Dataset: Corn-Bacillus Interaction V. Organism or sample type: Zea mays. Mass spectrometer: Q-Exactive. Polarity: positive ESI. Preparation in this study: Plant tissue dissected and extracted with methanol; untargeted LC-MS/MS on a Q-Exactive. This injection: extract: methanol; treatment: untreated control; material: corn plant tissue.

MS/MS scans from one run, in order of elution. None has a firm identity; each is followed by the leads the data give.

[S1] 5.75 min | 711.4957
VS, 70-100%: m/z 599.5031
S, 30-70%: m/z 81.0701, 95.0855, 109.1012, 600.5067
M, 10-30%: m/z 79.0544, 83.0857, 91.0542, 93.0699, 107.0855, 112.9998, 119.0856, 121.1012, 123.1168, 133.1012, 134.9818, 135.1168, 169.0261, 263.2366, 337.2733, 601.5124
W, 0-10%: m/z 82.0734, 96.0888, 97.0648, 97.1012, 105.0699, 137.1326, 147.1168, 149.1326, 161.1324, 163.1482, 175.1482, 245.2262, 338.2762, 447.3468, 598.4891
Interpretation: Fragment formulas: 599.5031 C39H67O4+, 81.0701 C6H9+. Tentatively CCCCCC=CCC=CCCCCCCCC(=O)OCC(COP(=O)(O)OC)OC(=O)CCCCCCCC=CCC=CCCCCC or a related isomer (C40H71O8P, [M+H]+). Likely class: Glycerophospholipids. Confidence 0.56.
Structure candidates for C40H71O8P [M+H]+, most likely first: CCCCCC=CCC=CCCCCCCCC(=O)OCC(COP(=O)(O)OC)OC(=O)CCCCCCCC=CCC=CCCCCC (0.56); not listed (0.44)

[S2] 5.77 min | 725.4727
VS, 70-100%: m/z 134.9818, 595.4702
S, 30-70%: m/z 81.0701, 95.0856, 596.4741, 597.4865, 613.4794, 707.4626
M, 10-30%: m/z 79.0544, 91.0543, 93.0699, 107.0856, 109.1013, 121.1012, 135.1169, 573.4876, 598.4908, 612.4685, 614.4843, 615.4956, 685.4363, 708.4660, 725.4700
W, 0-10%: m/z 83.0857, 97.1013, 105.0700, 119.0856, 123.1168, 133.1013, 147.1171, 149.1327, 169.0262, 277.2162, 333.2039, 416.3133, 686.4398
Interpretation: Mass differences fit H2O to 707.4626. Small ions: 135.1169 C10H15+, 121.1012 C9H13+, 109.1013 C8H13+, 107.0856 C8H11+, 95.0856 C7H11+, 93.0699 C7H9+, 81.0701 C6H9+, 79.0544 C6H7+.

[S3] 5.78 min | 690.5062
VS, 70-100%: m/z 95.0856, 561.4880, 575.5034, 690.4999
S, 30-70%: m/z 81.0701, 109.1012, 562.4914, 576.5067
M, 10-30%: m/z 83.0857, 85.1013, 93.0699, 97.1012, 107.0856, 121.1013, 123.1168, 155.0105, 169.0261, 263.2365, 563.4971, 577.5128
W, 0-10%: m/z 79.0545, 91.0542, 96.0887, 111.1171, 118.0862, 119.0856, 133.1011, 135.1170, 137.1327, 147.1168, 149.1329, 161.1329, 163.1484, 239.2363, 447.3474, 578.5162
Interpretation: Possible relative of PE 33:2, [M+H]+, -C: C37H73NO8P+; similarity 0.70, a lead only. Small ions: 123.1168 C9H15+, 109.1012 C8H13+, 97.1012 C7H13+, 95.0856 C7H11+, 93.0699 C7H9+, 85.1013 C6H13+, 83.0857 C6H11+, 81.0701 C6H9+.

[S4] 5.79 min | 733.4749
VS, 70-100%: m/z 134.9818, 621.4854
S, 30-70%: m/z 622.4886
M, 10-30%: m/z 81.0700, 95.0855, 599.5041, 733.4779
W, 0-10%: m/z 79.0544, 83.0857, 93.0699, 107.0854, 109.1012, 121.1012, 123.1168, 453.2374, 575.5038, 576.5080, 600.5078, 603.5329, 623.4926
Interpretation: Fragment formulas: 134.9818 CH5NaO4P+, 109.1012 C8H13+, 95.0855 C7H11+, 81.0700 C6H9+. Tentatively CCCCCC=CCC=CCCCCCCCC(=O)OCC(COP(=O)(O)OC)OC(=O)CCCCCCCC=CCC=CCCCCC or a related isomer (C40H71O8P, [M+Na]+). Confidence 0.61.
Structure candidates for C40H71O8P [M+Na]+, most likely first: CCCCCC=CCC=CCCCCCCCC(=O)OCC(COP(=O)(O)OC)OC(=O)CCCCCCCC=CCC=CCCCCC (0.61); CCC=CCC=CCC=CCCCCCCCCCC(=O)OC(COC(=O)CCCCCCCC=CCCCCCC)COP(=O)(O)OC (0.04); not listed (0.35)

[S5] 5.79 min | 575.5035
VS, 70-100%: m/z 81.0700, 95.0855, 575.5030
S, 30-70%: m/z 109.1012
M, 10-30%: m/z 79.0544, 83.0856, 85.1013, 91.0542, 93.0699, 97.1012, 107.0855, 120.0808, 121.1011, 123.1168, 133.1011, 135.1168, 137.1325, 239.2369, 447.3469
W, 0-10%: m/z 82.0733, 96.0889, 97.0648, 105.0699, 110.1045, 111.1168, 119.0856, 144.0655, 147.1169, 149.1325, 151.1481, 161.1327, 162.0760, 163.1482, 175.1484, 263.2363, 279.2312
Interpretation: Tentative formulas, best first: C37H67O4+ (score 0.75, explains 96%). If C37H67O4+: peaks explained: 123.1168 C9H15+, 109.1012 C8H13+, 95.0855 C7H11+, 85.1013 C6H13+, 83.0856 C6H11+, 81.0700 C6H9+.

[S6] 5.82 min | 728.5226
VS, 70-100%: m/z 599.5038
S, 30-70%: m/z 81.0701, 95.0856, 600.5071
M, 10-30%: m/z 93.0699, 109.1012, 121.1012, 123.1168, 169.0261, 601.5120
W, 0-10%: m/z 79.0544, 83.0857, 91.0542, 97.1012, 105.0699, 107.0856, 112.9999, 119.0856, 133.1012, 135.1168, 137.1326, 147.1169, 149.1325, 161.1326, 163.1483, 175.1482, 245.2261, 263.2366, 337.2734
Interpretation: Likely CCCCCC=CCC=CCCCCCCCC(=O)OCC(COP(=O)(O)OC)OC(=O)CCCCCCCC=CCC=CCCCCC or a close isomer (C40H71O8P, [M+NH4]+). Confidence 0.73.
Structure candidates for C40H71O8P [M+NH4]+, most likely first: CCCCCC=CCC=CCCCCCCCC(=O)OCC(COP(=O)(O)OC)OC(=O)CCCCCCCC=CCC=CCCCCC (0.73); CCC=CCC=CCC=CCCCCCCCCCC(=O)OC(COC(=O)CCCCCCCC=CCCCCCC)COP(=O)(O)OC (0.03); not listed (0.24)

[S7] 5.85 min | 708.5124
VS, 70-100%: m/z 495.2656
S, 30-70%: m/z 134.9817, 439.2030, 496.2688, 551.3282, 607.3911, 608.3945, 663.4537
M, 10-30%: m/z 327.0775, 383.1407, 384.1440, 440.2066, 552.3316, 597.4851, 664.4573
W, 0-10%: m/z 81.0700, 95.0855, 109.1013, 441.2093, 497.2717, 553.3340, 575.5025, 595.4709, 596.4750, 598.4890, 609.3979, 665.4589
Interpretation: Mass differences fit C2H7N to 663.4537. Small ions: 95.0855 C7H11+, 81.0700 C6H9+.

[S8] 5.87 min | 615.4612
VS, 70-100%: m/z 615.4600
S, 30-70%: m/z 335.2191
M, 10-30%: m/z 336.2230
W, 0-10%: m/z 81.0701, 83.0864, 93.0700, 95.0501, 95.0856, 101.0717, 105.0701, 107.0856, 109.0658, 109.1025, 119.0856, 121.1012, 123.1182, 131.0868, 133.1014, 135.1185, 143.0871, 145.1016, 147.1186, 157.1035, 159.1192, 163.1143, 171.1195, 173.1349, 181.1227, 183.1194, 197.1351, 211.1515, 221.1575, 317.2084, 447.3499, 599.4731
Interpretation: Best ion formula, uncertain: C36H64NaO6+. Another ion of the same compound would help confirm this. Confidence 0.57.

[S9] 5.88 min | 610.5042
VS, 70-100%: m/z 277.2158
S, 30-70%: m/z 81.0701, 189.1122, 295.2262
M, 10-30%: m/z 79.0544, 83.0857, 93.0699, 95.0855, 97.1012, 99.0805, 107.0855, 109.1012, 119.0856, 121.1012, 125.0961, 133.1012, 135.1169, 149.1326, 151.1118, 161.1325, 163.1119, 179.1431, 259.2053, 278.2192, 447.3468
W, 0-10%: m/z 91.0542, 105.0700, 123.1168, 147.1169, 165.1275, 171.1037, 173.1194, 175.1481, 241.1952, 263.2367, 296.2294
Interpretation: Fragments: 277.2158 C18H29O2+, 189.1122 C9H17O4+, 81.0701 C6H9+. Ion C36H68NO6+, likely [M+NH4]+ of C36H64O6; structure open. Confidence 0.75.

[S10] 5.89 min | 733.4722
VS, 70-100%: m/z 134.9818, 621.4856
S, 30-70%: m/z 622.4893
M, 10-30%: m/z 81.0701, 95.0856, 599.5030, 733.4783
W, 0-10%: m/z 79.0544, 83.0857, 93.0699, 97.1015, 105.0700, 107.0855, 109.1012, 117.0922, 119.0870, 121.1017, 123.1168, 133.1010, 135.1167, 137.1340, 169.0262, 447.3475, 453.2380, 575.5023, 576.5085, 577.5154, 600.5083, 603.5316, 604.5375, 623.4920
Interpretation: Tentatively CCCCCC=CCC=CCCCCCCCC(=O)OCC(COP(=O)(O)OC)OC(=O)CCCCCCCC=CCC=CCCCCC or a related isomer (C40H71O8P, [M+Na]+). This scan alone may not settle the call. Confidence 0.50.
Structure candidates for C40H71O8P [M+Na]+, most likely first: CCCCCC=CCC=CCCCCCCCC(=O)OCC(COP(=O)(O)OC)OC(=O)CCCCCCCC=CCC=CCCCCC (0.50); not listed (0.50)

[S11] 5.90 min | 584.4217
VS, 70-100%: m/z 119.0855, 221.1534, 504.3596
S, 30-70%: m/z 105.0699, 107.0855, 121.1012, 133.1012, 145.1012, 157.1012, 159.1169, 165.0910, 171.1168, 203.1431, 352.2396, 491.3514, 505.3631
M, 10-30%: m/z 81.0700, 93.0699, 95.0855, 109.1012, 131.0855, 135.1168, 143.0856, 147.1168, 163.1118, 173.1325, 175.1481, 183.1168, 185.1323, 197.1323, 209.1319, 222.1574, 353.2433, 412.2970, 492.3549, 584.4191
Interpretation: Small ions: 171.1168 C13H15+, 159.1169 C12H15+, 157.1012 C12H13+, 145.1012 C11H13+, 133.1012 C10H13+, 121.1012 C9H13+, 119.0855 C9H11+, 107.0855 C8H11+.

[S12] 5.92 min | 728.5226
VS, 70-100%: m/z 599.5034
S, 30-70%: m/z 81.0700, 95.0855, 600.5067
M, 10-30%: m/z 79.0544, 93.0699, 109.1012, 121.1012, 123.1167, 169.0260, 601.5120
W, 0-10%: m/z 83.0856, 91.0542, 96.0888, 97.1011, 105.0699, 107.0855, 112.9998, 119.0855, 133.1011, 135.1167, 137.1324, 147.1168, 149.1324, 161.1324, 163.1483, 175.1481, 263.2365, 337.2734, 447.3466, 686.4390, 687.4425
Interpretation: Likely CCCCCC=CCC=CCCCCCCCC(=O)OCC(COP(=O)(O)OC)OC(=O)CCCCCCCC=CCC=CCCCCC or a close isomer (C40H71O8P, [M+NH4]+). Confidence 0.72.
Structure candidates for C40H71O8P [M+NH4]+, most likely first: CCCCCC=CCC=CCCCCCCCC(=O)OCC(COP(=O)(O)OC)OC(=O)CCCCCCCC=CCC=CCCCCC (0.72); CCC=CCC=CCC=CCCCCCCCCCC(=O)OC(COC(=O)CCCCCCCC=CCCCCCC)COP(=O)(O)OC (0.03); not listed (0.25)

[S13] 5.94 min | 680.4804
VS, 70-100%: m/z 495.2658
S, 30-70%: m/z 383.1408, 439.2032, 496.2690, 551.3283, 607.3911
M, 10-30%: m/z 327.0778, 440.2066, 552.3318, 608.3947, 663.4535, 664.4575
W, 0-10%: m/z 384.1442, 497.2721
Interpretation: Likely Tris(2,4-di-tert-butylphenyl)phosphate, CC(C)(C)c1ccc(OP(=O)(Oc2ccc(C(C)(C)C)cc2C(C)(C)C)Oc2ccc(C(C)(C)C)cc2C(C)(C)C)c(C(C)(C)C)c1 (C42H63O4P, [M+NH4]+). Likely class: Organic phosphoric acids and derivatives. Confidence 0.79.
Structure candidates for C42H63O4P [M+NH4]+, most likely first: Tris(2,4-di-tert-butylphenyl)phosphate, CC(C)(C)c1ccc(OP(=O)(Oc2ccc(C(C)(C)C)cc2C(C)(C)C)Oc2ccc(C(C)(C)C)cc2C(C)(C)C)c(C(C)(C)C)c1 (0.79); not listed (0.21)

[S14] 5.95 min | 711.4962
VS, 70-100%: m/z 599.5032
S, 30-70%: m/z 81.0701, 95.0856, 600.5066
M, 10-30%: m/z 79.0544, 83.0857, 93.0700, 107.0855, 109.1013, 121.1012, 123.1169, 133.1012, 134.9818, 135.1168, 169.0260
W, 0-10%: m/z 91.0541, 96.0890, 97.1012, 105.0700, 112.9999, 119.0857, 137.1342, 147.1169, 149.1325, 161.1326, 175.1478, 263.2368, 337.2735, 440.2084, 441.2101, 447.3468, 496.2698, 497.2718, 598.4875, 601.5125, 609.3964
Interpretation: Peaks explained: 599.5032 C39H67O4+, 95.0856 C7H11+, 81.0701 C6H9+. Tentatively CCCCCC=CCC=CCCCCCCCC(=O)OCC(COP(=O)(O)OC)OC(=O)CCCCCCCC=CCC=CCCCCC or a related isomer (C40H71O8P, [M+H]+). Likely class: Glycerophospholipids. Confidence 0.56.
Structure candidates for C40H71O8P [M+H]+, most likely first: CCCCCC=CCC=CCCCCCCCC(=O)OCC(COP(=O)(O)OC)OC(=O)CCCCCCCC=CCC=CCCCCC (0.56); not listed (0.44)

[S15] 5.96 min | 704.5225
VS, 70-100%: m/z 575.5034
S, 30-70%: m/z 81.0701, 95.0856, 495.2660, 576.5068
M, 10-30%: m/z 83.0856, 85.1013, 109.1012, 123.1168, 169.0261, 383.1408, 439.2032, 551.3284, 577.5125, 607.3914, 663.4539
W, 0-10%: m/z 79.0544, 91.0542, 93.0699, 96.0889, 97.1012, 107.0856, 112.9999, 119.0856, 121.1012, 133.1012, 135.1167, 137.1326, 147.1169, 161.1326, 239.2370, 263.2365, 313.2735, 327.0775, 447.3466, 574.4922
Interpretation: Tentatively CCCCC=CCC=CCCCCCCCC(=O)OC(COC(=O)CCCCCCCCCCCCCCCC)COP(=O)(O)OC or a related isomer (C38H71O8P, [M+NH4]+). Likely class: Glycerophospholipids. Confidence 0.52.
Structure candidates for C38H71O8P [M+NH4]+, most likely first: CCCCCC=CCC=CCCCCCCCC(=O)OC(COC(=O)CCCCCCCCCCCCCCC)COP(=O)(O)OC (0.30); CCCCC=CCC=CCCCCCCCC(=O)OC(COC(=O)CCCCCCCCCCCCCCCC)COP(=O)(O)OC (0.04); not listed (0.66)

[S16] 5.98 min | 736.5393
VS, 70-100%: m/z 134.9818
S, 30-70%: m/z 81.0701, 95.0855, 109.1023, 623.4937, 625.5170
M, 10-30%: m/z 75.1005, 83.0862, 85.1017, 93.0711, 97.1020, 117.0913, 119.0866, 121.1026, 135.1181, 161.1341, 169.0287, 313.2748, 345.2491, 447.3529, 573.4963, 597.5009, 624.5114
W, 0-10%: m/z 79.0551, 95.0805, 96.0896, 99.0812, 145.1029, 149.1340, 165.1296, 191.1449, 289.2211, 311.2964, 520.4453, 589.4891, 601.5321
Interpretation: Small ions: 135.1181 C10H15+, 119.0866 C9H11+, 109.1023 C8H13+, 97.1020 C7H13+, 95.0855 C7H11+, 93.0711 C7H9+, 85.1017 C6H13+, 81.0701 C6H9+.
